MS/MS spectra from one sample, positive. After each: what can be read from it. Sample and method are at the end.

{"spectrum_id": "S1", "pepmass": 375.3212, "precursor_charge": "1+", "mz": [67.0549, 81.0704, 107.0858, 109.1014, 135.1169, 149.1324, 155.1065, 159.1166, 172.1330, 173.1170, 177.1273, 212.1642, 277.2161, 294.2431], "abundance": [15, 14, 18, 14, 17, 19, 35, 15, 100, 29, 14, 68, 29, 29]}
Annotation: Low-mass fragments fit 173.1170 C9H17O3+, 172.1330 C9H18NO2+, 159.1166 C12H15+, 155.1065 C9H15O2+, 149.1324 C11H17+, 135.1169 C10H15+, 109.1014 C8H13+, 107.0858 C8H11+, 81.0704 C6H9+. Tentative formulas, best first: C20H43N2O4+ (74% of fragment height). tR 3.5 min.

{"spectrum_id": "S2", "pepmass": 198.1487, "precursor_charge": "1+", "mz": [81.0704, 85.0652, 86.0605, 95.0860, 98.0604, 106.9922, 125.0026, 128.9508, 135.9454, 146.9612, 147.1168, 158.0027, 158.9613, 198.1487], "abundance": [18, 10, 72, 22, 14, 16, 18, 28, 9, 9, 9, 19, 10, 100], "annotation": ["C6H9+", "C5H9O+", "C4H8NO+", "C7H11+", "C5H8NO+", "", "", "", "", "", "", "", "", "C11H20NO2+ precursor"]}
Annotation: The ion is C11H20NO2+. This scan alone may not settle the call. tR 3.5 min.

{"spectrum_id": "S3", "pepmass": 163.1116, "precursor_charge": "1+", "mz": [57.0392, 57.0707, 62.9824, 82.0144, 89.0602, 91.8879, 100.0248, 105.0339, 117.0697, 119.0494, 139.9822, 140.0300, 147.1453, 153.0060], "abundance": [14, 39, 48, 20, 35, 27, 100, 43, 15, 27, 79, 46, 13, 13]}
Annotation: The ion is C11H15O+. This scan alone may not settle the call. Much of the strong signal is not assigned to this ion. tR 3.6 min.

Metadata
Organism: Homo sapiens
Instrument: Q Exactive
Study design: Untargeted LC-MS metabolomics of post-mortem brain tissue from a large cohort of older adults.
Sample: material: brain tissue
Title: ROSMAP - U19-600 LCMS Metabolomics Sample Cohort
Keywords: brain
MassIVE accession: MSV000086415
